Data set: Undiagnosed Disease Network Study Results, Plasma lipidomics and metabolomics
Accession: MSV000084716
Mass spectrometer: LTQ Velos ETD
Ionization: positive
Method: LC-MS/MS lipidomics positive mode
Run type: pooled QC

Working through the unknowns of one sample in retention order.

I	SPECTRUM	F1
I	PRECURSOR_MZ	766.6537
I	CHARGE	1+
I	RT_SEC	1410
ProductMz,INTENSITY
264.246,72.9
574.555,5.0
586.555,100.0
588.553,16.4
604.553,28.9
Likely formula C46H89NO8 ([M+H-H2O]+, ion C46H88NO7+). This scan alone may not settle the call. Estimated probability 0.89.
Peak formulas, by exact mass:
m/z 574.555 C38H72NO2+
m/z 586.555 C39H72NO2+
m/z 588.553 C35H74NO5+
m/z 604.553 C35H74NO6+

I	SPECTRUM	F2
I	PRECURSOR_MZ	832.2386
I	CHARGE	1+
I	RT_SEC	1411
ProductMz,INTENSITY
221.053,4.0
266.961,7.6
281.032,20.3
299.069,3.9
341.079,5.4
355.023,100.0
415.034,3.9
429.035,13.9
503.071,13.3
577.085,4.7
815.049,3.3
Reads as siloxane background ion. This scan alone may not settle the call. Estimated probability 0.93.

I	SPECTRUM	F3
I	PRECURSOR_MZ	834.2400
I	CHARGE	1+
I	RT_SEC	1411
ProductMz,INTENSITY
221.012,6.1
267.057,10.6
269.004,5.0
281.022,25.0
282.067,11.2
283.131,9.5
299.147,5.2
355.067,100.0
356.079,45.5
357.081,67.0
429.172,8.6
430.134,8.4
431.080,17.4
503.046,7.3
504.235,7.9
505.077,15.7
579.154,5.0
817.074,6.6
Reads as siloxane background ion. This scan alone may not settle the call. Estimated probability 0.93.

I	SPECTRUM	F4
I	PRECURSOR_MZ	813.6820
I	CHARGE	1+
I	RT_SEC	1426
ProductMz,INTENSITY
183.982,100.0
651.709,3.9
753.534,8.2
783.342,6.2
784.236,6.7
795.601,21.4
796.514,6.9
Ion formula probably C47H94N2O6P+. This scan alone may not settle the call. Much of the strong signal is not assigned to this ion.

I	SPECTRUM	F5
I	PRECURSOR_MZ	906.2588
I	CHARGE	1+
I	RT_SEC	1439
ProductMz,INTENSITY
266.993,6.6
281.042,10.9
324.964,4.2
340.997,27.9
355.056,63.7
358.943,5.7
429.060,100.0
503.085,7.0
Reads as siloxane background ion. This scan alone may not settle the call. Estimated probability 0.93.

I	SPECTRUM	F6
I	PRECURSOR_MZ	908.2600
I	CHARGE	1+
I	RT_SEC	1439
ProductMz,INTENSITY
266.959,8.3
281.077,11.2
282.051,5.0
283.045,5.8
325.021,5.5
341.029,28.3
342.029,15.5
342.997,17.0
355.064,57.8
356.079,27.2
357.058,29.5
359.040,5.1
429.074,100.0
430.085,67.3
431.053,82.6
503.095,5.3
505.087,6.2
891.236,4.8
Reads as siloxane background ion. This scan alone may not settle the call. Estimated probability 0.93.

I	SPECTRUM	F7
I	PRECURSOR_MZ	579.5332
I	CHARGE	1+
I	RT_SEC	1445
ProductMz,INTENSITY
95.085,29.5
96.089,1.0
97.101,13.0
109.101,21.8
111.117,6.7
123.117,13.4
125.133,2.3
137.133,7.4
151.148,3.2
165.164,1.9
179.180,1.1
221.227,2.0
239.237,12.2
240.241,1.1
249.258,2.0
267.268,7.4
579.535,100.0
Ion formula probably C37H71O4+.
Peak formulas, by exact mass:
m/z 95.085 C7H11+
m/z 97.101 C7H13+
m/z 109.101 C8H13+
m/z 111.117 C8H15+
m/z 123.117 C9H15+
m/z 125.133 C9H17+
m/z 137.133 C10H17+
m/z 151.148 C11H19+
m/z 165.164 C12H21+
m/z 221.227 C16H29+
m/z 239.237 C16H31O+
m/z 249.258 C18H33+
m/z 267.268 C18H35O+
m/z 579.535 C37H71O4+ precursor

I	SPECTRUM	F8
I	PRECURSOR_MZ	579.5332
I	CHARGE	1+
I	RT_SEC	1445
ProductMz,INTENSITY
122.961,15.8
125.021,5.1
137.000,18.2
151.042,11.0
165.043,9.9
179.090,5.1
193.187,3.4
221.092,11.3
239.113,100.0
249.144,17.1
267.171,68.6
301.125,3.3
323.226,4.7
Composition C37H71O4+; not identified further. This scan alone may not settle the call. Much of the strong signal is not assigned to this ion.

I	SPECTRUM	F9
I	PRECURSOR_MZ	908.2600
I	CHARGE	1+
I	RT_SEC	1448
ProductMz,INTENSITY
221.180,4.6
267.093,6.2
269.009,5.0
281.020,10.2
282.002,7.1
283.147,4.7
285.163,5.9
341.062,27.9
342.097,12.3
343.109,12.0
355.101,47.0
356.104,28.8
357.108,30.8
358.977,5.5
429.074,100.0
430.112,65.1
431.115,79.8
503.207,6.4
Reads as siloxane background ion. This scan alone may not settle the call. Estimated probability 0.93.

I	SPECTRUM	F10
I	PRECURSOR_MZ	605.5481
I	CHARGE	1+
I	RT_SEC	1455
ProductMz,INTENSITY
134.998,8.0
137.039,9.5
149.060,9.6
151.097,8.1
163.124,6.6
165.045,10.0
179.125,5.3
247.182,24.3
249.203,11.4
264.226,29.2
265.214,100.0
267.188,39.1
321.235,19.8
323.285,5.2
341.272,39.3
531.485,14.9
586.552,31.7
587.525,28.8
Composition C39H73O4+; not identified further. This scan alone may not settle the call. Much of the strong signal is not assigned to this ion.

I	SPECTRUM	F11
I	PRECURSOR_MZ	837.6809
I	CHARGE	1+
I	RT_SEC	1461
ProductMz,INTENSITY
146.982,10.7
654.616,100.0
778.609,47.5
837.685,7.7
Likely the lipid SM 42:1;O2 (C47H95N2O6P, [M+Na]+). Estimated probability 0.83.
Peak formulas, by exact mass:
m/z 146.982 C2H5NaO4P+
m/z 778.609 C44H86NNaO6P+
m/z 837.685 C47H95N2NaO6P+ precursor

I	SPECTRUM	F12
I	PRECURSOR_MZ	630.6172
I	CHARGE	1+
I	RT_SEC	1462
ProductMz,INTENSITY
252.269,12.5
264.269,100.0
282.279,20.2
A weak lead: Cer 42:2;O2, C42H81NO3, [M+H-H2O]+. Estimated probability 0.67.
Peak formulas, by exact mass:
m/z 252.269 C17H34N+
m/z 264.269 C18H34N+
m/z 282.279 C18H36NO+

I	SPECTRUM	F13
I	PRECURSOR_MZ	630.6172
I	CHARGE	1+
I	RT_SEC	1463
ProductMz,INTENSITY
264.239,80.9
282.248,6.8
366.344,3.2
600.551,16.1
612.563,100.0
Composition C42H80NO2+; not identified further. This scan alone may not settle the call. Much of the strong signal is not assigned to this ion.

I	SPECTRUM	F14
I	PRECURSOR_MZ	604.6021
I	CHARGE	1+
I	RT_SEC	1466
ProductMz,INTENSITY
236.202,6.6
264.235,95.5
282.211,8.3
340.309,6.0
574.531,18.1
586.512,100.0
Reads as inorganic or metal-containing ion. Estimated probability 0.80.

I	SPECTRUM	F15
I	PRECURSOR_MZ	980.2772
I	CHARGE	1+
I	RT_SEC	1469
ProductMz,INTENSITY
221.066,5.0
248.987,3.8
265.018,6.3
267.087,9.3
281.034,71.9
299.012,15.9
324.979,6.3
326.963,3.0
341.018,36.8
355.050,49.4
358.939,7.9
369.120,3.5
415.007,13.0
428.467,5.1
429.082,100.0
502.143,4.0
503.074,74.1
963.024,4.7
Reads as siloxane background ion. This scan alone may not settle the call. Estimated probability 0.93.

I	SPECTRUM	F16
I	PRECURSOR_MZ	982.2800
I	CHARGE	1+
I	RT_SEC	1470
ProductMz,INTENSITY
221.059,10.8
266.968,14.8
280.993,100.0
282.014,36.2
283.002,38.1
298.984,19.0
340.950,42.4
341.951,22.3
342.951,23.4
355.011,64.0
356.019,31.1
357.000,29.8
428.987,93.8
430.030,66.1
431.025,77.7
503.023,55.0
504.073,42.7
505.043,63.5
Reads as siloxane background ion. This scan alone may not settle the call. Estimated probability 0.93.

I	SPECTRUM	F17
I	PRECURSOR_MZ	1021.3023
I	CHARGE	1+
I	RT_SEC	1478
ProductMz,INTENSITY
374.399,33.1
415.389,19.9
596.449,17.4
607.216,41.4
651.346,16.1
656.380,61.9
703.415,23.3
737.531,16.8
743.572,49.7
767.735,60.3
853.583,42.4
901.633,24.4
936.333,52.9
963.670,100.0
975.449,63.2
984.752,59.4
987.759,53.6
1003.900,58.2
Ion formula probably C47H54N2NaO22+. Another ion of the same compound would help confirm this. Much of the strong signal is not assigned to this ion.

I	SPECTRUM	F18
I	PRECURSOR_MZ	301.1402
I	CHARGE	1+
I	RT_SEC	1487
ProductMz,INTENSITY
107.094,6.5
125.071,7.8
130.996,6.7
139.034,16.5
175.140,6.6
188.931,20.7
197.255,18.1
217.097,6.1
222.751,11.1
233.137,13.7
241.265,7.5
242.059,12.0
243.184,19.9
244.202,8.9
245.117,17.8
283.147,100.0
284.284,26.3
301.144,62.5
Ion formula probably C16H22NaO4+. This scan alone may not settle the call.

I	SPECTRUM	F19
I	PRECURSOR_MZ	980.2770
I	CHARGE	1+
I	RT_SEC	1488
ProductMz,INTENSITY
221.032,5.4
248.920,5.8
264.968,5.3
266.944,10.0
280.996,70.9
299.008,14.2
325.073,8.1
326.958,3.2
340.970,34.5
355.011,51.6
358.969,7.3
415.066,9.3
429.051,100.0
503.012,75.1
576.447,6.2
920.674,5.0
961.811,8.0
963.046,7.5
Likely formula C45H51NO22 ([M+Na]+, ion C45H51NNaO22+). This scan alone may not settle the call. Estimated probability 0.81.
Peak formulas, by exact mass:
m/z 264.968 C3H5O14+
m/z 358.969 C6H8NaO16+
m/z 415.066 C20H15O10+
m/z 503.012 C12H16NaO20+

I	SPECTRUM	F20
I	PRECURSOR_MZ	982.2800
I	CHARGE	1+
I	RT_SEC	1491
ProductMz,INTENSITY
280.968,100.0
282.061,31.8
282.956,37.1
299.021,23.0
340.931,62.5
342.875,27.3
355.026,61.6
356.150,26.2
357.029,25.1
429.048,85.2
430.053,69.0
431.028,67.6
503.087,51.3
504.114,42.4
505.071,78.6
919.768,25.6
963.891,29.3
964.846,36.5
Ion formula probably C43H52NO25+. This scan alone may not settle the call. Estimated probability 0.75.
Peak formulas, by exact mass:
m/z 282.061 C12H12NO7+
m/z 356.150 C20H22NO5+
m/z 357.029 C10H13O14+
m/z 430.053 C20H14O11+•
m/z 504.114 C23H22NO12+

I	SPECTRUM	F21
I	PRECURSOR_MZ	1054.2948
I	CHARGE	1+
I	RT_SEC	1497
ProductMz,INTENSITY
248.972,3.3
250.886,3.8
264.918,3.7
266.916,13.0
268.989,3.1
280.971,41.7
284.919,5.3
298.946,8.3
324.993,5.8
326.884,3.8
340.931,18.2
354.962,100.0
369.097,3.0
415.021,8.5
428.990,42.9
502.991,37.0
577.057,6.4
Reads as siloxane background ion. This scan alone may not settle the call. Estimated probability 0.93.

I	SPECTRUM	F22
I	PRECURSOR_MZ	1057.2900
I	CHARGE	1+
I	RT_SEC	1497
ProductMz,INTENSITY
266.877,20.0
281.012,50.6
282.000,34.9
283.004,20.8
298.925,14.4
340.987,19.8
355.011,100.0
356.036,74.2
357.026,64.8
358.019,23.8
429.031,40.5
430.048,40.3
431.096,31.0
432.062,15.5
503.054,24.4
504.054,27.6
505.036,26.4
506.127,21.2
Reads as siloxane background ion. This scan alone may not settle the call. Estimated probability 0.93.

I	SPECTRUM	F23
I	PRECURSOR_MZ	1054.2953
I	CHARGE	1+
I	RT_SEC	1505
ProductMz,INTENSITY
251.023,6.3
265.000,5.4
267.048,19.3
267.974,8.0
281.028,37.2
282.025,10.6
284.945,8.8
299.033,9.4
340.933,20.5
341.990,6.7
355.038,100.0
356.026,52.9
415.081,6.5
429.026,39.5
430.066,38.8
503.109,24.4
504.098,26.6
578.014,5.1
Reads as siloxane background ion. This scan alone may not settle the call. Estimated probability 0.93.

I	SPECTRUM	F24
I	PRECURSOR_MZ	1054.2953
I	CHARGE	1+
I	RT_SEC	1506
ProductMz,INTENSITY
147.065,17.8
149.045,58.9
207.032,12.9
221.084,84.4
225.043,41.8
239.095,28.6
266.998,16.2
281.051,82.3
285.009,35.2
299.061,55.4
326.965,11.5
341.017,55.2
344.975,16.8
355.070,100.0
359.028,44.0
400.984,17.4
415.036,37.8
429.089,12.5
Small ions: 149.045 C5H9O5+, 147.065 C6H11O4+.

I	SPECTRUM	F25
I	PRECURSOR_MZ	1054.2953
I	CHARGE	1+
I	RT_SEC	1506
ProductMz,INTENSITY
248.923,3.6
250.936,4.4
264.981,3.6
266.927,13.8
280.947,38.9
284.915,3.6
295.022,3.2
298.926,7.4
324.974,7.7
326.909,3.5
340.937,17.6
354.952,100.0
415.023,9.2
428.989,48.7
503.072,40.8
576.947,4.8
Reads as siloxane background ion. This scan alone may not settle the call. Estimated probability 0.93.
